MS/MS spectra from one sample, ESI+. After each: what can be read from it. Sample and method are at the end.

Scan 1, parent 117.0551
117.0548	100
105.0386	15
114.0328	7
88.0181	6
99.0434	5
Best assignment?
Ion formula probably C5H9O3+. This scan alone may not settle the call. Elutes at 33 s.

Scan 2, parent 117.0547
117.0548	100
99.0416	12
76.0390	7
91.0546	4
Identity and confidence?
C5H9O3+; most likely C5H8O3 as [M+H]+. No structure assigned. Elutes at 33 s.

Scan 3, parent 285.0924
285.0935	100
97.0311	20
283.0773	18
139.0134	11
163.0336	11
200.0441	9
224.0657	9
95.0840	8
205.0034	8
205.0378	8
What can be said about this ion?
No confident match or formula. Elutes at 42 s.

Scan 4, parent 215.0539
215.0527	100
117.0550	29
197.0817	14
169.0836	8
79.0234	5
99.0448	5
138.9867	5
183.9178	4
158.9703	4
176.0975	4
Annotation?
Low-mass fragments fit 117.0550 C5H9O3+, 99.0448 C5H7O2+. Elutes at 43 s.

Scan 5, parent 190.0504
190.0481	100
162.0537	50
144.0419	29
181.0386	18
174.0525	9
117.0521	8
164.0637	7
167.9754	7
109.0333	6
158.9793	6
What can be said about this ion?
The ion is C10H8NO3+. This scan alone may not settle the call. Elutes at 139 s.

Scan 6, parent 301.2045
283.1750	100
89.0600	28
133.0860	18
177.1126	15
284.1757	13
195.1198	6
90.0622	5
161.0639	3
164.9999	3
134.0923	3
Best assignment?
Low-mass fragments fit 89.0600 C4H9O2+. Often a marker: 89.0600 (polyethylene glycol unit); isomers are possible. Elutes at 144 s.

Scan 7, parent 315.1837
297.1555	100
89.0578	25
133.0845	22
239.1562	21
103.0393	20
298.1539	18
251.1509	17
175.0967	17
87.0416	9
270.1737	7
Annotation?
Reads as magnesium adduct ion (MgC15H31O3S+). Estimated probability 0.50. Elutes at 146 s.

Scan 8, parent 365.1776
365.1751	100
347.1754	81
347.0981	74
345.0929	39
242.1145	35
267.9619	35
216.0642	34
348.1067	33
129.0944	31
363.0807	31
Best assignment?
Ion formula probably C21H22FN4O+. This scan alone may not settle the call. Elutes at 148 s.

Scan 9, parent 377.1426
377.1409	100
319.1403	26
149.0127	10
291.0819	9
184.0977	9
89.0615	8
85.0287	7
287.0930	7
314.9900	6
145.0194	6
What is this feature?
Low-mass fragments fit 85.0287 C4H5O2+. Elutes at 155 s.

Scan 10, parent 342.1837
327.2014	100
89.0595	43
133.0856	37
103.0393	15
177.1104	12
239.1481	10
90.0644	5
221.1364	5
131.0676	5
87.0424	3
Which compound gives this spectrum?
Reads as magnesium adduct ion (MgC18H28N3S+). Estimated probability 0.64. Elutes at 155 s.

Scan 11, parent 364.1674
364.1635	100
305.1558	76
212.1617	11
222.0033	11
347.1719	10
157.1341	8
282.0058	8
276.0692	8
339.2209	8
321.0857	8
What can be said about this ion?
Ion formula probably C21H22N3O3+. This scan alone may not settle the call. Elutes at 156 s.

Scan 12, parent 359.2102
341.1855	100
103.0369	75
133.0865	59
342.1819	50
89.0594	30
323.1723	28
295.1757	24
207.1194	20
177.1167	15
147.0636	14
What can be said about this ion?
Reads as magnesium adduct ion (MgC17H35O4S+). Estimated probability 0.81. Elutes at 156 s.

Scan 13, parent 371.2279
371.2274	100	precursor
133.0863	85	C6H13O3+
89.0596	84	C4H9O2+
177.1126	48	C8H17O4+
221.1391	13	C10H21O5+
283.1766	9
134.0886	6
327.2065	4
265.1661	4
90.0631	4
Annotation?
Likely Octaethylene glycol, OCCOCCOCCOCCOCCOCCOCCOCCO (C16H34O9, [M+H]+). Likely class: Organooxygen compounds. Estimated probability 0.90. Elutes at 162 s.
Ranked candidates for C16H34O9 [M+H]+: Octaethylene glycol, OCCOCCOCCOCCOCCOCCOCCOCCO: 0.90 | something else: 0.10

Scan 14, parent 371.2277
133.0858	100	C6H13O3+
89.0590	94	C4H9O2+
371.2285	79	precursor
177.1113	65	C8H17O4+
221.1387	15	C10H21O5+
134.0906	15
131.0709	13	C6H11O3+
283.1732	7	C12H27O7+
327.1961	7
239.1446	7
Identity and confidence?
Likely Octaethylene glycol, OCCOCCOCCOCCOCCOCCOCCOCCO (C16H34O9, [M+H]+). Likely class: Organooxygen compounds. Estimated probability 0.82. Elutes at 164 s.
Ranked candidates for C16H34O9 [M+H]+: Octaethylene glycol, OCCOCCOCCOCCOCCOCCOCCOCCO: 0.82 | something else: 0.18

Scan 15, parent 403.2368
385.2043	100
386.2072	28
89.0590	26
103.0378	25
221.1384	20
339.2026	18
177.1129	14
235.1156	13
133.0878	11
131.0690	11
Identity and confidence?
Reads as magnesium adduct ion (MgC14H36N4O6Na+). Estimated probability 0.73. Elutes at 164 s.

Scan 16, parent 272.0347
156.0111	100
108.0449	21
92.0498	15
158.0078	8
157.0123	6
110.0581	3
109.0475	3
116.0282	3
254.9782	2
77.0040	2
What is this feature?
Low-mass fragments fit 108.0449 C6H6NO+, 92.0498 C6H6N+. Tentative formulas, best first: C7H15NO6PS+ (score 0.13, explains 68%). Elutes at 165 s.

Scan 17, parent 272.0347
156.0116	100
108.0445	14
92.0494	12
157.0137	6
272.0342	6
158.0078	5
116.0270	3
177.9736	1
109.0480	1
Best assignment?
Low-mass fragments fit 108.0445 C6H6NO+, 92.0494 C6H6N+. Tentative formulas, best first: C7H15NO6PS+ (score 0.22, explains 84%). Elutes at 166 s.

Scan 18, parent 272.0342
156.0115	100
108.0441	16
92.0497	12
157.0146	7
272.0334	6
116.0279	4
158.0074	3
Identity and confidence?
Low-mass fragments fit 92.0497 C6H6N+. Tentative formulas, best first: C9H10N3O5S+ (score 0.42, explains 100%). Elutes at 167 s.

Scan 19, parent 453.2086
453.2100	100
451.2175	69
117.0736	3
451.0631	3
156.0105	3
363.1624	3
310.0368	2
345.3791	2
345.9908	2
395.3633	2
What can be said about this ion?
Ion formula probably C24H31F2O6+. This scan alone may not settle the call. Elutes at 168 s.

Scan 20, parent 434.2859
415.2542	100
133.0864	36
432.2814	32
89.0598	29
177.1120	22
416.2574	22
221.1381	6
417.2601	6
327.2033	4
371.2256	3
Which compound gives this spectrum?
Ion formula probably C18H42NO10+. The selected precursor is its M+2 isotope peak. Estimated probability 0.51. Elutes at 169 s.

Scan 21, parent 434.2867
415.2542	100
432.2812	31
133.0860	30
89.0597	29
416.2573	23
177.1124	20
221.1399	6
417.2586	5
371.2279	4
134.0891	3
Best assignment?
[M+NH4]+ of C18H38O10; best candidate, uncertain: Nonaethylene glycol, OCCOCCOCCOCCOCCOCCOCCOCCOCCO. The selected precursor is its M+2 isotope peak. Estimated probability 0.62. Elutes at 170 s.

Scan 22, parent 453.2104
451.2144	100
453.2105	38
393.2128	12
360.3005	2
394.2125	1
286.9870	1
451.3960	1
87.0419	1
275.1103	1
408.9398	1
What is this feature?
Ion formula probably C24H31F2O6+. This scan alone may not settle the call. Much of the strong signal is not assigned to this ion. Elutes at 170 s.

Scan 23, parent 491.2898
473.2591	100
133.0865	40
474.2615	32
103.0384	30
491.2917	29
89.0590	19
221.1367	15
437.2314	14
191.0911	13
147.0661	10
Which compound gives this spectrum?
Ion formula probably C28H44O5P+. This spectrum alone may not be enough to confirm it. Elutes at 176 s.

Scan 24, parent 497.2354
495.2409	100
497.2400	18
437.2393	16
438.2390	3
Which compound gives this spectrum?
Ion formula probably C20H42KO11+. Another ion of the same compound would help confirm this. Much of the strong signal is not assigned to this ion. Elutes at 177 s.

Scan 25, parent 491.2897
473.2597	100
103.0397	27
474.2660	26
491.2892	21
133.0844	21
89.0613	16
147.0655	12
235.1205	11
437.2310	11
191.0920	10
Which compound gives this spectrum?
Ion formula probably C28H44O5P+. This spectrum alone may not be enough to confirm it. Elutes at 177 s.

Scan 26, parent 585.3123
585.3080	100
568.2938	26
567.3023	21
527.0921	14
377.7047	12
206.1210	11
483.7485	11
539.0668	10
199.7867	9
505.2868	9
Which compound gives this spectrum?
Losses from the precursor: H2O to 567.3023. Elutes at 178 s.

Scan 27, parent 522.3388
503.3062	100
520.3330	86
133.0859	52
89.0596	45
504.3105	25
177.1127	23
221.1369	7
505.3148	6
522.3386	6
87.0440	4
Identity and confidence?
Low-mass fragments fit 133.0859 C6H13O3+, 89.0596 C4H9O2+. Often a marker: 133.0859 (polyethylene glycol unit), 89.0596 (polyethylene glycol unit); isomers are possible. Elutes at 180 s.

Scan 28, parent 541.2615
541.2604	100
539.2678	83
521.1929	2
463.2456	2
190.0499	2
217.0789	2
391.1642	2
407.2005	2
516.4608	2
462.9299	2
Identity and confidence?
Ion formula probably C22H46KO12+. This scan alone may not settle the call. Elutes at 180 s.

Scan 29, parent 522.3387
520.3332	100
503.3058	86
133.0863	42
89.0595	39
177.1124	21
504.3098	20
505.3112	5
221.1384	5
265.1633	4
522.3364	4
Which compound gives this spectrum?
Low-mass fragments fit 133.0863 C6H13O3+, 89.0595 C4H9O2+. Often a marker: 133.0863 (polyethylene glycol unit), 89.0595 (polyethylene glycol unit); isomers are possible. Elutes at 181 s.

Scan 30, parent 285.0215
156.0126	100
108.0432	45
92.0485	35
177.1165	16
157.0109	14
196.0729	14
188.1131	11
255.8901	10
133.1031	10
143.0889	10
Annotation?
Not annotated. Elutes at 184 s.

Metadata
Source: Homo sapiens
MS platform: maXis
Study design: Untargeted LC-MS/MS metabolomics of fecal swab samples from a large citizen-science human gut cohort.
Clinical group: unhealthy (not otherwise specified)
Extract: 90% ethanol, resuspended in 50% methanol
Material: feces
Dataset: AmericanGut3K dataset
Keywords: Fecal
MassIVE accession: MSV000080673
